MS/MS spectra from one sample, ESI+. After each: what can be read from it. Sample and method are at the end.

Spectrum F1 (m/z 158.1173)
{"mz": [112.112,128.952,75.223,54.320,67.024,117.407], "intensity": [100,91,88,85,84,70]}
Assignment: Ion formula C8H16NO2+; adduct and structure open. Much of the strong signal is not assigned to this ion. Retention 1057 s. Energy setting: 50.

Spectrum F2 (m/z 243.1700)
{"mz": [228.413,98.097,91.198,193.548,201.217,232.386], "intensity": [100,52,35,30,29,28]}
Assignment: Ion formula C12H23N2O3+; adduct and structure open. A better scan would help confirm this. Much of the strong signal is not assigned to this ion. The spectrum may be mixed. Retention 1057 s. Energy setting: 50.

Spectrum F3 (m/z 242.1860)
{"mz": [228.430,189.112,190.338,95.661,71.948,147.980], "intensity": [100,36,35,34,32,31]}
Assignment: Ion formula C12H24N3O2+; adduct and structure open. A better scan would help confirm this. Much of the strong signal is not assigned to this ion. The spectrum may be mixed. Retention 1057 s. Energy setting: 50.

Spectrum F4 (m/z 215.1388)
{"mz": [70.065,187.123,74.737,84.592,179.921,111.662,50.630], "intensity": [100,13,6,5,5,5,5], "ann": ["C4H8N+ loss of C6H11NO3","","","","","",""]}
Assignment: Ion formula probably C10H19N2O3+. Likely class: Carboxylic acids and derivatives. Retention 1058 s. Energy setting: 50.

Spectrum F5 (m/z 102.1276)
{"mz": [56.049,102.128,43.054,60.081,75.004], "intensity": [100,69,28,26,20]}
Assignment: Likely formula C6H15N ([M+H]+, ion C6H16N+). Retention 1058 s. Energy setting: 50.

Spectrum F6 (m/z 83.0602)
{"mz": [83.060,42.034,40.200,60.316], "intensity": [100,17,6,6], "ann": ["C4H7N2+ (precursor)","C2H4N+ loss of C2H3N","",""]}
Assignment: Ion formula C4H7N2+; adduct and structure open. A better scan would help confirm this. Retention 1058 s. Energy setting: 50.

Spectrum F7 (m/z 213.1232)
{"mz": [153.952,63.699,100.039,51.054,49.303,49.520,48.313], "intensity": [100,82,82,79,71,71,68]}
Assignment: Ion formula C10H17N2O3+; adduct and structure open. A better scan would help confirm this. Much of the strong signal is not assigned to this ion. Retention 1058 s. Energy setting: 50.

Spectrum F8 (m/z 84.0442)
{"mz": [84.044,56.050,64.503], "intensity": [100,74,19], "ann": ["C4H6NO+ (precursor)","C3H6N+ loss of CO",""]}
Assignment: Likely formula C4H5NO ([M+H]+, ion C4H6NO+). A better scan would help confirm this. The spectrum may be mixed. Retention 1058 s. Energy setting: 50.

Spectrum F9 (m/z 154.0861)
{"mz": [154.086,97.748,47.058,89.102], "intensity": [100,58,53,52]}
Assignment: Ion formula C8H12NO2+; adduct and structure open. A better scan would help confirm this. Much of the strong signal is not assigned to this ion. Retention 1058 s. Energy setting: 50.

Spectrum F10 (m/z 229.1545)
{"mz": [70.065,84.081,116.538], "intensity": [100,4,4], "ann": ["C4H8N+ loss of C7H13NO3","C5H10N+ loss of C6H11NO3",""]}
Assignment: Ion formula probably C11H21N2O3+. Retention 1059 s. Energy setting: 50.

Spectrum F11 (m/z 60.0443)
{"mz": [60.044,43.018,42.034,43.963,51.288,50.531], "intensity": [100,44,5,3,2,2], "ann": ["C2H6NO+ (precursor)","C2H3O+ loss of NH3","C2H4N+ loss of H2O","","",""]}
Assignment: Ion formula C2H6NO+; adduct and structure open. Retention 1059 s. Energy setting: 50.
Ranked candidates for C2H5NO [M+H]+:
N-Methylformamide, CNC=O (4%)
Aminoacetaldehyde, NCC=O (4%)
Acetamide, CC(N)=O (4%)
something else (88%)

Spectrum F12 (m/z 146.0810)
{"mz": [57.033,146.082,100.021], "intensity": [100,84,84], "ann": ["C3H5O+ loss of C3H7NO2","C6H12NO3+ (precursor)",""]}
Assignment: Ion formula probably C6H12NO3+. Retention 1059 s. Energy setting: 50.

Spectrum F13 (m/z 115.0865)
{"mz": [70.065,41.366,102.436,82.466,108.365], "intensity": [100,13,11,10,10], "ann": ["C4H8N+ loss of CH3NO","","","",""]}
Assignment: Ion formula C5H11N2O+; adduct and structure open. Likely class: Carboxylic acids and derivatives. A better scan would help confirm this. Retention 1059 s. Energy setting: 50.
Ranked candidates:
Ornithine, NCCCC(N)C(=O)O as [M+H-H2O]+ (30%)
prolinamide, NC(=O)C1CCCN1 as [M+H]+ (7%)
3-aminopiperidin-2-one, NC1CCCNC1=O as [M+H]+ (4%)
something else (59%)

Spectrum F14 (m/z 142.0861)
{"mz": [70.065,142.086,59.107,58.479,109.484], "intensity": [100,68,33,32,30], "ann": ["C4H8N+ loss of C3H4O2","C7H12NO2+ (precursor)","","",""]}
Assignment: Ion formula C7H12NO2+; adduct and structure open. A better scan would help confirm this. Retention 1059 s. Energy setting: 50.
Ranked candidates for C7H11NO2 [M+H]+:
CC1OC(=O)C2CCCN12 (24%)
something else (76%)

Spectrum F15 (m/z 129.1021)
{"mz": [84.081,84.044,52.077,129.102,98.910,40.979], "intensity": [100,44,40,39,36,36], "ann": ["C5H10N+ loss of CH3NO","C4H6NO+ loss of C2H7N","","C6H13N2O+ (precursor)","",""]}
Assignment: Likely formula C6H12N2O ([M+H]+, ion C6H13N2O+). Likely class: Carboxylic acids and derivatives. Retention 1059 s. Energy setting: 50.
Ranked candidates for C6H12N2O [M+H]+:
NC1CCCCNC1=O (25%)
something else (75%)

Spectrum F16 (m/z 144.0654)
{"mz": [98.060,98.096,70.065,84.081], "intensity": [100,95,58,47], "ann": ["C5H8NO+ loss of CH2O2","","C4H8N+ loss of C2H2O3",""]}
Assignment: Likely formula C6H9NO3 ([M+H]+, ion C6H10NO3+). The spectrum may be mixed. Retention 1059 s. Energy setting: 50.

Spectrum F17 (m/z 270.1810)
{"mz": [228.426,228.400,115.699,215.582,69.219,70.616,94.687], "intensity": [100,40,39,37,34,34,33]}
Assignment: Ion formula C13H24N3O3+; adduct and structure open. A better scan would help confirm this. Much of the strong signal is not assigned to this ion. Retention 1059 s. Energy setting: 50.

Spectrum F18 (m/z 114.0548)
{"mz": [44.049,68.049,77.023,53.019], "intensity": [100,65,54,47], "ann": ["C2H6N+ loss of C3H2O2","C4H6N+ loss of CH2O2","",""]}
Assignment: Likely formula C5H7NO2 ([M+H]+, ion C5H8NO2+). Likely class: Carboxylic acids and derivatives. The spectrum may be mixed. Retention 1059 s. Energy setting: 50.
Ranked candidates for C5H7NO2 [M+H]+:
Propargylglycine, C#CCC(N)C(=O)O (25%)
Acetic acid, 2-(prop-2-ynylamino)-, C#CCNCC(=O)O (5%)
2,5-Dihydro-1H-pyrrole-2-carboxylic acid, O=C(O)C1C=CCN1 (4%)
something else (66%)

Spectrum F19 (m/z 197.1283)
{"mz": [70.065,147.936,89.104,84.045], "intensity": [100,96,82,81], "ann": ["C4H8N+ loss of C6H9NO2","","","C4H6NO+ loss of C6H11NO"]}
Assignment: Ion formula probably C10H17N2O2+. Retention 1060 s. Energy setting: 50.
Ranked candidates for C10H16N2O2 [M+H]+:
Fasoracetam, O=C1CCC(C(=O)N2CCCCC2)N1 (12%)
something else (88%)

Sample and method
Mass spectrometer: Thermo Orbitrap Exploris 240
Run type: blank
Sample: material: Bacterial cells
Title: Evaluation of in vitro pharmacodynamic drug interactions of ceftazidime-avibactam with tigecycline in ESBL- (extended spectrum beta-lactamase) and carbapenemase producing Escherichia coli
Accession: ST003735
